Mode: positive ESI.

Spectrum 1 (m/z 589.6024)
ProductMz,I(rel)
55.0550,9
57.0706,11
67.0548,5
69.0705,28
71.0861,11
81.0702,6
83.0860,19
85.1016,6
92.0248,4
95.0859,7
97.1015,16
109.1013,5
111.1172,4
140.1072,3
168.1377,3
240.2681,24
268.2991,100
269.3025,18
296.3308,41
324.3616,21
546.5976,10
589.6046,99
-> Best ion formula, uncertain: C39H77N2O+. This ion alone may not settle the call. RT 17.4 min.

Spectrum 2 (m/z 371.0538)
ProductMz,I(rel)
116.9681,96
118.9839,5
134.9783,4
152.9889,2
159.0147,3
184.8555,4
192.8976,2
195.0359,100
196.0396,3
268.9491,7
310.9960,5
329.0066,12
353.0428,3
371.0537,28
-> Likely metal adduct ion. RT 17.4 min.

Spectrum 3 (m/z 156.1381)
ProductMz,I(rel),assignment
58.0659,100,C3H8N+ (loss of C6H10O)
70.0656,4,C4H8N+ (loss of C5H10O)
73.0767,2,
74.0607,5,C3H8NO+ (loss of C6H10)
81.0703,5,C6H9+ (loss of C3H9NO)
92.0190,6,
92.0253,3,
96.0812,11,C6H10N+ (loss of C3H8O)
97.0655,2,
97.0763,5,
98.0968,48,C6H12N+ (loss of C3H6O)
114.9529,9,
137.1077,2,
156.1381,67,C9H18NO+ (precursor)
-> [M+H]+ of C9H17NO; best candidate, uncertain: Triacetonamine, CC1(C)CC(=O)CC(C)(C)N1. RT 17.4 min.
Ranked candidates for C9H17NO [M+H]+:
Triacetonamine, CC1(C)CC(=O)CC(C)(C)N1 (0.65)
not listed (0.35)

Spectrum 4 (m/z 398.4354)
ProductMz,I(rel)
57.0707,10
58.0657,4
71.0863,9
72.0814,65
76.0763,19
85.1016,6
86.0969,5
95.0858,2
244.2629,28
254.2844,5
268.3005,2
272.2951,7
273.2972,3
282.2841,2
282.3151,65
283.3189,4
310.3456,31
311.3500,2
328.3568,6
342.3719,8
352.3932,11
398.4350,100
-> The ion is C26H56NO+. RT 17.4 min.

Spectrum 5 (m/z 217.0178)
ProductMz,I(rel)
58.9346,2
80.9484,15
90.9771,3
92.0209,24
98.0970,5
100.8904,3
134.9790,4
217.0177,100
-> Likely inorganic or metal-containing ion. A better scan would help confirm this. RT 17.4 min.

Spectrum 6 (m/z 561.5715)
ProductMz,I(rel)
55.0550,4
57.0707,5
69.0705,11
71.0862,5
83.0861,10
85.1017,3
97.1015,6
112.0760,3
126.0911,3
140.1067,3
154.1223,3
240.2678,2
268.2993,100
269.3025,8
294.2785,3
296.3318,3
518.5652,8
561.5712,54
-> Best ion formula, uncertain: C37H73N2O+. RT 17.4 min.

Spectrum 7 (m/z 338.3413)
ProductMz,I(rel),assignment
55.0550,8,C4H7+
57.0707,15,C4H9+
67.0548,11,C5H7+
69.0705,32,C5H9+
71.0862,15,C5H11+
81.0705,21,C6H9+
83.0861,30,C6H11+
93.0704,6,C7H9+
95.0859,17,C7H11+
97.0650,7,C6H9O+
97.1016,24,C7H13+
100.0759,8,C5H10NO+
109.1014,11,C8H13+
111.0805,7,C7H11O+
111.1169,9,C8H15+
114.0915,8,C6H12NO+
121.1014,11,C9H13+
135.1166,8,C10H15+
149.1324,9,C11H17+
303.3033,9,
321.3144,16,
338.3410,100,C22H44NO+ (precursor)
-> A weak lead: FA 22:1 amide, C22H43NO, [M+H]+. RT 17.4 min.

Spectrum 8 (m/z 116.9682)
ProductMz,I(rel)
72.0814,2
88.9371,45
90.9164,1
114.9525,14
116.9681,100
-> Likely inorganic or metal-containing ion. RT 17.4 min.

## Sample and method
Organism or sample type: Homo sapiens
MS platform: Q-Exactive MS
Study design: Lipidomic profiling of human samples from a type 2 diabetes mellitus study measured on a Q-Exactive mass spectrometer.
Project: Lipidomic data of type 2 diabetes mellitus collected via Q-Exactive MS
